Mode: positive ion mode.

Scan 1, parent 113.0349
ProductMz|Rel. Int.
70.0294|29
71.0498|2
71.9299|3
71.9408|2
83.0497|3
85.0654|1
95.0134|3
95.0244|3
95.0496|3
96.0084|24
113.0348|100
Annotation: [M+H]+ of C4H4N2O2, probably Uracil, O=c1cc[nH]c(=O)[nH]1. This scan alone may not settle the call. Observed at 130 s.
Possible structures for C4H4N2O2 [M+H]+ (probability): Uracil, O=c1cc[nH]c(=O)[nH]1 79%; not listed 21%
Fragment ions: 70.0294: C3H4NO+ loss of HNCO; 95.0244: C4H3N2O+ loss of H2O; 96.0084: C4H2NO2+ loss of NH3; 113.0348: C4H5N2O2+ (precursor)

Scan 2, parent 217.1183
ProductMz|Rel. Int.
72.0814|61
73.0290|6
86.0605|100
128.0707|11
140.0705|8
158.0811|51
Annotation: C9H17N2O4+; most likely C9H16N2O4 as [M+H]+. No structure assigned. Observed at 131 s.
Possible structures for C9H16N2O4 [M+H]+ (probability): CC(=O)NCCCC(=O)NC(C)C(=O)O (in silico) 16%; not listed 84%
Fragment ions: 72.0814: C4H10N+; 73.0290: C3H5O2+; 86.0605: C4H8NO+; 128.0707: C6H10NO2+ loss of C3H7NO2; 140.0705: C7H10NO2+ loss of C2H7NO2; 158.0811: C7H12NO3+ loss of C2H5NO

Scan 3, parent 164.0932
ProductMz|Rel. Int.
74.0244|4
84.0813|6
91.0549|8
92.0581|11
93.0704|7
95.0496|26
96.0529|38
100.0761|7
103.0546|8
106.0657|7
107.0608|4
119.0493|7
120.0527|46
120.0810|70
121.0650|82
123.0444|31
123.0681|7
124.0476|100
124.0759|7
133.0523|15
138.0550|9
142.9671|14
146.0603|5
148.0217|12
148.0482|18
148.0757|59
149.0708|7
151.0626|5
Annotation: The ion is C7H10N5+. This scan alone may not settle the call. Much of the strong signal is not assigned to this ion. Observed at 128 s.

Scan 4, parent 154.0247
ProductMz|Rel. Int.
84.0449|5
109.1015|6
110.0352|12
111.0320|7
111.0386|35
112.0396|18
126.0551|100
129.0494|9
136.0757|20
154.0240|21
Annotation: Best ion formula, uncertain: C5H4N3O3+. This spectrum alone may not be enough to confirm it. Much of the strong signal is not assigned to this ion. Observed at 136 s.

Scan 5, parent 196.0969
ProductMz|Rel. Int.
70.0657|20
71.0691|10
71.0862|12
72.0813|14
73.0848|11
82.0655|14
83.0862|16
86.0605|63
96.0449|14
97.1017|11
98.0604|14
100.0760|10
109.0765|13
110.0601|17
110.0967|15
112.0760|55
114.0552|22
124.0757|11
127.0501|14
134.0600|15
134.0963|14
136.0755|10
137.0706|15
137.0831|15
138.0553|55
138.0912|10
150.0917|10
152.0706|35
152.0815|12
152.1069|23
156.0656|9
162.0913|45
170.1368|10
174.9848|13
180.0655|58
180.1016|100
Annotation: C10H14NO3+; most likely C10H13NO3 as [M+H]+. No structure assigned. Observed at 137 s.
Fragment ions: 70.0657: C4H8N+; 71.0862: C5H11+; 72.0813: C4H10N+; 82.0655: C5H8N+; 83.0862: C6H11+; 86.0605: C4H8NO+; 96.0449: C5H6NO+; 97.1017: C7H13+ loss of C3HNO3; 98.0604: C5H8NO+ loss of C5H6O2; 100.0760: C5H10NO+ loss of C5H4O2; 110.0601: C6H8NO+ loss of C4H6O2; 110.0967: C7H12N+ loss of C3H2O3; 112.0760: C6H10NO+ loss of C4H4O2; 114.0552: C5H8NO2+ loss of C5H6O; 124.0757: C7H10NO+ loss of C3H4O2; 134.0600: C8H8NO+ loss of C2H6O2; 134.0963: C9H12N+ loss of CH2O3; 136.0755: C8H10NO+ loss of C2H4O2; 137.0831: C8H11NO+•; 138.0553: C7H8NO2+ loss of C3H6O; 138.0912: C8H12NO+ loss of C2H2O2; 150.0917: C9H12NO+ loss of CH2O2; 152.0706: C8H10NO2+ loss of C2H4O; 152.1069: C9H14NO+ loss of CO2; 156.0656: C7H10NO3+ loss of C3H4; 180.0655: C9H10NO3+ loss of CH4

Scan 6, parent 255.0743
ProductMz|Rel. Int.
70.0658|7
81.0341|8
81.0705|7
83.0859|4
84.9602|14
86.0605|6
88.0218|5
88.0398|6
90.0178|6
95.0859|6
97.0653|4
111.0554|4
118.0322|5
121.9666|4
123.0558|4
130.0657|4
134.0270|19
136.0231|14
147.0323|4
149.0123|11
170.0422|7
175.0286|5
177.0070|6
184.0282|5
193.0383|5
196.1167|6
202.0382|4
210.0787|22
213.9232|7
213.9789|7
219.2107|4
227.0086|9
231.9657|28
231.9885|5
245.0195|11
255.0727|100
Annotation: Fragments with one fitting formula: 130.0657 C9H8N+, 123.0558 C6H7N2O+, 111.0554 C5H7N2O+, 97.0653 C6H9O+, 88.0398 C3H6NO2+, 86.0605 C4H8NO+. Observed at 133 s.

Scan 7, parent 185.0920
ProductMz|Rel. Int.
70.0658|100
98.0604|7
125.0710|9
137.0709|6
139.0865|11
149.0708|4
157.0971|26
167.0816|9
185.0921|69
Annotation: C8H13N2O3+; most likely C8H12N2O3 as [M+H]+. No structure assigned. Observed at 138 s.
Possible structures for C8H12N2O3 [M+H]+ (probability): O=C1NC(CO)C(=O)N2CCCC12 17%; not listed 83%
Fragment ions: 70.0658: C4H8N+; 98.0604: C5H8NO+ loss of C3H5NO2; 125.0710: C6H9N2O+ loss of C2H4O2; 137.0709: C7H9N2O+ loss of CH4O2; 139.0865: C7H11N2O+ loss of CH2O2; 149.0708: C8H9N2O+ loss of 2 H2O; 157.0971: C7H13N2O2+ loss of CO; 167.0816: C8H11N2O2+ loss of H2O; 185.0921: C8H13N2O3+ (precursor)

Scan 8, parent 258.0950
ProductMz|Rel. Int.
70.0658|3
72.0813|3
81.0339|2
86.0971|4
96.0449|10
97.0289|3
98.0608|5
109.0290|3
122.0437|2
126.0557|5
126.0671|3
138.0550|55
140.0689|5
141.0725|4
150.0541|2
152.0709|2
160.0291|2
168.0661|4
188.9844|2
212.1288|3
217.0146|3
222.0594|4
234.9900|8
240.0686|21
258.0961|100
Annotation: Best ion formula, uncertain: C9H17NNaO6+. Another ion of the same compound would help confirm this. Observed at 132 s.
Fragment ions: 70.0658: C4H8N+; 72.0813: C4H10N+; 81.0339: C5H5O+; 86.0971: C5H12N+; 96.0449: C5H6NO+; 97.0289: C5H5O2+; 98.0608: C5H8NO+; 109.0290: C6H5O2+; 126.0557: C6H8NO2+; 138.0550: C7H8NO2+; 140.0689: C5H11NNaO2+; 152.0709: C8H10NO2+; 168.0661: C8H10NO3+ loss of CH7NaO3; 258.0961: C9H17NNaO6+ (precursor)

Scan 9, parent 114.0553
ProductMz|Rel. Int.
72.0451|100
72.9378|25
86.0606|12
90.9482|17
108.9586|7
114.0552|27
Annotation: C5H8NO2+; most likely C5H7NO2 as [M+H]+. No structure assigned. Observed at 125 s.
Fragment ions: 72.0451: C3H6NO+ loss of C2H2O; 86.0606: C4H8NO+ loss of CO; 114.0552: C5H8NO2+ (precursor)

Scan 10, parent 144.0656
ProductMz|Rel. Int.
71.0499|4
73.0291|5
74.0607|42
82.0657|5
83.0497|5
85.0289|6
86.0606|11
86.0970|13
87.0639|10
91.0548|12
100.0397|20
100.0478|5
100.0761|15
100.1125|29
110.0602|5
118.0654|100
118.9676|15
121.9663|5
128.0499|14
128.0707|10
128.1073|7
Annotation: The ion is C6H10NO3+. This scan alone may not settle the call. Much of the strong signal is not assigned to this ion. Observed at 134 s.

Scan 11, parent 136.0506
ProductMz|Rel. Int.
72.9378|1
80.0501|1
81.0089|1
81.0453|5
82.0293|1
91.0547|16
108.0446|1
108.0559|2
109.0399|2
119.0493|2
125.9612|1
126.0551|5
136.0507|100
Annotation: C6H6N3O+; most likely C6H5N3O as [M+H]+. No structure assigned. Observed at 138 s.

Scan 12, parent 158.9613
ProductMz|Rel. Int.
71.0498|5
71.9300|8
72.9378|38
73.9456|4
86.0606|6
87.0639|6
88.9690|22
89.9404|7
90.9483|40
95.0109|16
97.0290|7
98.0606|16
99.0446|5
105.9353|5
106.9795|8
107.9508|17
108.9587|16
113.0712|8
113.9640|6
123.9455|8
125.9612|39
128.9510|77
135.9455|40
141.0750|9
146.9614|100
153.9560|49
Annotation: Reads as inorganic or metal-containing ion. Observed at 124 s.

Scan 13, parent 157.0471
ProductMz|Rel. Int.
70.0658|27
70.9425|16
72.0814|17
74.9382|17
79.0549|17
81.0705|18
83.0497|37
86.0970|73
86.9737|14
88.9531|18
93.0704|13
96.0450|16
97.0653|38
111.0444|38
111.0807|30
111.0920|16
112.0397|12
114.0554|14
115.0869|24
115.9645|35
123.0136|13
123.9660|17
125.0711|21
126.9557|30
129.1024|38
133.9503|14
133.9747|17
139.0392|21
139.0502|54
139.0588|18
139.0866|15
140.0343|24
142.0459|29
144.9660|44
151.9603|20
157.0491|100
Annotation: Fragments with one fitting formula: 112.0397 C5H6NO2+. Observed at 131 s.

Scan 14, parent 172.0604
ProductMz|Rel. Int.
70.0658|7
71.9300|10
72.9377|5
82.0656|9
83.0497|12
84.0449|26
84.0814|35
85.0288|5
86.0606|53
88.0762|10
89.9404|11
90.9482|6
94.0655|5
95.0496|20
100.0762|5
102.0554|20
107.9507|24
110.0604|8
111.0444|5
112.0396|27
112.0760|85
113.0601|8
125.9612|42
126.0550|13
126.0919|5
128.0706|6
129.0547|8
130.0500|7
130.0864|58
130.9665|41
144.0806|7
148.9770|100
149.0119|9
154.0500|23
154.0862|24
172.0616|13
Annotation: Best ion formula, uncertain: C7H10NO4+. Observed at 132 s.
Fragment ions: 70.0658: C4H8N+; 82.0656: C5H8N+ loss of C2H2O4; 83.0497: C5H7O+ loss of C2H3NO3; 84.0449: C4H6NO+ loss of C3H4O3; 84.0814: C5H10N+ loss of C2O4; 85.0288: C4H5O2+ loss of C3H5NO2; 86.0606: C4H8NO+ loss of C3H2O3; 88.0762: C4H10NO+ loss of C3O3; 94.0655: C6H8N+ loss of CH2O4; 95.0496: C6H7O+ loss of CH3NO3; 100.0762: C5H10NO+ loss of C2O3; 102.0554: C4H8NO2+ loss of C3H2O2; 110.0604: C6H8NO+ loss of CH2O3; 111.0444: C6H7O2+ loss of CH3NO2; 112.0396: C5H6NO2+ loss of C2H4O2; 113.0601: C6H9O2+ loss of CHNO2; 126.0550: C6H8NO2+ loss of CH2O2; 128.0706: C6H10NO2+ loss of CO2; 129.0547: C6H9O3+ loss of HNCO; 130.0500: C5H8NO3+ loss of C2H2O; 154.0500: C7H8NO3+ loss of H2O; 172.0616: C7H10NO4+ (precursor)

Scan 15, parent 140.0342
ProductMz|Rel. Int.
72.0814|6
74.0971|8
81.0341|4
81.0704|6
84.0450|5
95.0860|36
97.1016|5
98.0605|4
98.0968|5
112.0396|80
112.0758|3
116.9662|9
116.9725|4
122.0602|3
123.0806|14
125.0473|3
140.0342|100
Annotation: C6H6NO3+; most likely C6H5NO3 as [M+H]+. No structure assigned. Observed at 135 s.
Fragment ions: 81.0341: C5H5O+ loss of CHNO2; 84.0450: C4H6NO+ loss of C2O2; 112.0396: C5H6NO2+ loss of CO; 140.0342: C6H6NO3+ (precursor)

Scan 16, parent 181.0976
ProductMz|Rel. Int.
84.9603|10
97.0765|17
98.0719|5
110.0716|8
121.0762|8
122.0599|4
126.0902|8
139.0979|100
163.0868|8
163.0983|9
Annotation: The ion is C9H13N2O2+. This scan alone may not settle the call. Observed at 127 s.

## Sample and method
Organism or sample type: Streptomyces scabies
MS platform: Q Exactive
Medium: MYM
Genotype: wild type
Extract: methanol
Dataset: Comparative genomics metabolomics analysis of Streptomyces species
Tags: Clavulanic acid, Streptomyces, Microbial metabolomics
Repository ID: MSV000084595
